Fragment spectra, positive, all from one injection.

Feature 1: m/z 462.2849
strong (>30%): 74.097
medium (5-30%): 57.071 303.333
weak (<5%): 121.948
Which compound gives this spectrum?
Ion formula probably C26H40NO6+. This scan alone may not settle the call. Retention time: 488 s.
Annotated peaks: 57.071: C4H9+

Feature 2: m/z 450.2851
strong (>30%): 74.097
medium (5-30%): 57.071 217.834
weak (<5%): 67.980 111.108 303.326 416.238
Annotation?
Low-mass fragments fit 74.097 C4H12N+, 57.071 C4H9+. Tentative formulas, best first: C25H40NO6+ (score 0.41, explains 51%). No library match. Retention time: 501 s.

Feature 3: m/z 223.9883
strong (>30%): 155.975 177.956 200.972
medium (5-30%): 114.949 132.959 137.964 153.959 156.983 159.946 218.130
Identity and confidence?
Reads as inorganic or metal-containing ion. Retention time: 494 s.

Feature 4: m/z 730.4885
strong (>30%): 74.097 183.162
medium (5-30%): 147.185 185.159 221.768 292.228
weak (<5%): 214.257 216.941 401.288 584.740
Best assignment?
Low-mass fragments fit 74.097 C4H12N+. Tentative formulas, best first: C42H68NO9+ (score 0.41, explains 49%). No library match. Retention time: 474 s.

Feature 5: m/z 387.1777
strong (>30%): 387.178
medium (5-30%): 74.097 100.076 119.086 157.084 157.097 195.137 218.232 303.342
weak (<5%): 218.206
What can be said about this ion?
Low-mass fragments fit 157.097 C7H13N2O2+, 119.086 C9H11+, 100.076 C5H10NO+. No confident formula. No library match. Retention time: 475 s.

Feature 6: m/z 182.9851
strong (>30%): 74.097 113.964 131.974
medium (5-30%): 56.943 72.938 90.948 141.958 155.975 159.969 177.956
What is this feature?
Reads as inorganic or metal-containing ion. Retention time: 486 s.

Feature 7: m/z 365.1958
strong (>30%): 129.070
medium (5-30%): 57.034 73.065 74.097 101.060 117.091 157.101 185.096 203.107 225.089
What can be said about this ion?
Ion C20H29O6+, likely [M+H]+ of C20H28O6; structure open. Retention time: 483 s.
Annotated peaks: 57.034: C3H5O+; 73.065: C4H9O+; 101.060: C5H9O2+; 117.091: C6H13O2+; 129.070: C10H9+; 157.101: C12H13+; 185.096: C13H13O+ (loss of C7H16O5); 203.107: C13H15O2+ (loss of C7H14O4)

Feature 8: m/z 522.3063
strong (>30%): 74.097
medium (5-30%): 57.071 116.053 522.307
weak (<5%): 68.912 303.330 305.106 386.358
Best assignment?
Ion formula probably C28H44NO8+. Retention time: 485 s.
Annotated peaks: 57.071: C4H9+; 74.097: C4H12N+; 522.307: C28H44NO8+ precursor

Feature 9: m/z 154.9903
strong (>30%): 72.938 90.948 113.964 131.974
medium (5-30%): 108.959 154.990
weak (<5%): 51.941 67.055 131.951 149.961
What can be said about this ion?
Reads as inorganic or metal-containing ion. Retention time: 477 s.

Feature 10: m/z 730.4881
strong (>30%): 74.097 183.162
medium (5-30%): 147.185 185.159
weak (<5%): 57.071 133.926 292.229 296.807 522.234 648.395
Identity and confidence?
Low-mass fragments fit 74.097 C4H12N+. Tentative formulas, best first: C42H68NO9+ (score 0.33, explains 55%). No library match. Retention time: 486 s.

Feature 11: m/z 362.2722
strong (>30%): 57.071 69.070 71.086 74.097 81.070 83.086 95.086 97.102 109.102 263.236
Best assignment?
Low-mass fragments fit 109.102 C8H13+, 97.102 C7H13+, 95.086 C7H11+, 83.086 C6H11+, 81.070 C6H9+, 74.097 C4H12N+, 71.086 C5H11+, 69.070 C5H9+. Tentative formulas, best first: C19H40NO3S+ (score 0.40, explains 70%). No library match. Retention time: 486 s.

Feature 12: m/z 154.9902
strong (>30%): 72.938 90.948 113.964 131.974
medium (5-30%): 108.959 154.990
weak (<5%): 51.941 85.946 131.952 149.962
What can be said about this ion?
Reads as inorganic or metal-containing ion. Retention time: 483 s.

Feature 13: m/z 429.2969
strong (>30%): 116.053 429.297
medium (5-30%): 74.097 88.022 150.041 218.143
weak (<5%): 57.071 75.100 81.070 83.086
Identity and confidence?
Low-mass fragments fit 83.086 C6H11+, 81.070 C6H9+, 74.097 C4H12N+. Tentative formulas, best first: C23H45N2OS2+ (score 0.09, explains 67%). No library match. Retention time: 481 s.

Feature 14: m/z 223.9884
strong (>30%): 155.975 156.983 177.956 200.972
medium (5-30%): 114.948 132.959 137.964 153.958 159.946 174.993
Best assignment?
Reads as inorganic or metal-containing ion. Retention time: 499 s.

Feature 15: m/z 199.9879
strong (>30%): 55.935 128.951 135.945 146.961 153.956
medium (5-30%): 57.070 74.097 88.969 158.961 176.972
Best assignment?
Reads as inorganic or metal-containing ion. Retention time: 494 s.

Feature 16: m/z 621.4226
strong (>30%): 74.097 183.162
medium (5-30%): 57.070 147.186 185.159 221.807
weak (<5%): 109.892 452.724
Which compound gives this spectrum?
Low-mass fragments fit 74.097 C4H12N+, 57.070 C4H9+. No confident formula. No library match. Retention time: 482 s.

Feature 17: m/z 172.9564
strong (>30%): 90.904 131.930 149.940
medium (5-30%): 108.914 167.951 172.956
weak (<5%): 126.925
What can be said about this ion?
Reads as inorganic or metal-containing ion. Retention time: 481 s.

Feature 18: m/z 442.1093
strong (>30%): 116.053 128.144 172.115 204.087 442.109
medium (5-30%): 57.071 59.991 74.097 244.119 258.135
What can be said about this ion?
Low-mass fragments fit 128.144 C8H18N+, 74.097 C4H12N+. No confident formula. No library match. Retention time: 496 s.

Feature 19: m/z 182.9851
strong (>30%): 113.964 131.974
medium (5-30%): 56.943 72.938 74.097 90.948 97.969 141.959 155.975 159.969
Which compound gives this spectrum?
Reads as inorganic or metal-containing ion. Retention time: 493 s.

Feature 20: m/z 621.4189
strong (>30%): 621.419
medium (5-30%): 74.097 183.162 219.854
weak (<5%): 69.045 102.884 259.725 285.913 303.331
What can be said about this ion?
Composition C30H62NaO11+; not identified further. This ion alone may not settle the call. Retention time: 492 s.

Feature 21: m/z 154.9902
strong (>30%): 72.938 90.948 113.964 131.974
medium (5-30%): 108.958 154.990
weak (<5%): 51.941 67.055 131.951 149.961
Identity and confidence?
Reads as inorganic or metal-containing ion. Retention time: 488 s.

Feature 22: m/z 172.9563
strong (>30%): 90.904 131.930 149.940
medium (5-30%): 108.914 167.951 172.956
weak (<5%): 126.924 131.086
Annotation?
Reads as inorganic or metal-containing ion. Retention time: 487 s.

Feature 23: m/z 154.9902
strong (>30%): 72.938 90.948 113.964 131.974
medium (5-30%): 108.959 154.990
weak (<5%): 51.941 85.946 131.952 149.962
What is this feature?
Reads as inorganic or metal-containing ion. Retention time: 494 s.

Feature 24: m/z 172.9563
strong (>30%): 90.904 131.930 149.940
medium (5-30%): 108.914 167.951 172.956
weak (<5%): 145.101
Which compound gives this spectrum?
Reads as inorganic or metal-containing ion. Retention time: 468 s.

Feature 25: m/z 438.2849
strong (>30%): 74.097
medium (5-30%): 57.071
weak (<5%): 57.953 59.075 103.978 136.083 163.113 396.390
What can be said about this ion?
Ion formula probably C24H40NO6+. Retention time: 494 s.
Annotated peaks: 57.071: C4H9+; 74.097: C4H12N+

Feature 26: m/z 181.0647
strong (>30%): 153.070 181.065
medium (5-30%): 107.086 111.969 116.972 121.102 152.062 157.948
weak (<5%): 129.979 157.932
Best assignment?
Ion formula probably C13H9O+. This scan alone may not settle the call. Retention time: 470 s.
Annotated peaks: 152.062: C12H8+•; 153.070: C12H9+ (loss of CO); 181.065: C13H9O+ precursor
Structure candidates, most likely first: Fluorenone, O=C1c2ccccc2-c2ccccc21 as [M+H]+ (0.16); 4-phenylbenzoic-acid, O=C(O)c1ccc(-c2ccccc2)cc1 as [M+H-H2O]+ (0.03); not listed (0.81)

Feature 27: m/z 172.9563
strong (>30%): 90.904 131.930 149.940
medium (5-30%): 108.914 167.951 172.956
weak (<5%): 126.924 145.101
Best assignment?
Reads as inorganic or metal-containing ion. Retention time: 493 s.

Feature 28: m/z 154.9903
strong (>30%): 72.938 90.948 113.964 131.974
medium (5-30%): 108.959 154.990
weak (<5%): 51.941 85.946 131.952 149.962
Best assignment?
Reads as inorganic or metal-containing ion. Retention time: 500 s.

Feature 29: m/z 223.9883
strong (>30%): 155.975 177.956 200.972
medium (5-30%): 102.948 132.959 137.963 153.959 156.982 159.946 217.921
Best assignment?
Reads as inorganic or metal-containing ion. Retention time: 488 s.

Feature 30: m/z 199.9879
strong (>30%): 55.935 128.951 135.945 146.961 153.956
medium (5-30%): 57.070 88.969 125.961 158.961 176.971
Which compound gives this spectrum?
Reads as inorganic or metal-containing ion. Retention time: 484 s.

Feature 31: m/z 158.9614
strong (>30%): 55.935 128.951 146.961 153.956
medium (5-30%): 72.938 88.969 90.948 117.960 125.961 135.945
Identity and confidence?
Reads as inorganic or metal-containing ion. Retention time: 477 s.

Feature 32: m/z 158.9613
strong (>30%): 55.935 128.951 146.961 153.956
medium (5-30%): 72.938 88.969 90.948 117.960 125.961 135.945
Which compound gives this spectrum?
Reads as inorganic or metal-containing ion. Retention time: 494 s.

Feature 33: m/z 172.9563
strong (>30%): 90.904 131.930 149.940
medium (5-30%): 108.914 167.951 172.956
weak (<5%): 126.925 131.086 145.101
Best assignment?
Reads as inorganic or metal-containing ion. Retention time: 474 s.

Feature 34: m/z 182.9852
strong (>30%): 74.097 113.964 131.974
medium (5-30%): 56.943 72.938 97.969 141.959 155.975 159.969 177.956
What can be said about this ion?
Reads as inorganic or metal-containing ion. Retention time: 479 s.

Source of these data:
Source given for the study: environmental samples
Acquired on: Q Exactive
Preparation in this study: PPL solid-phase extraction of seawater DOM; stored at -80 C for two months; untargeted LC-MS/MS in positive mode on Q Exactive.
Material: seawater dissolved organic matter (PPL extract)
Method: LC-MS/MS positive mode, Q Exactive
Setting: shipboard incubation experiment
Dataset: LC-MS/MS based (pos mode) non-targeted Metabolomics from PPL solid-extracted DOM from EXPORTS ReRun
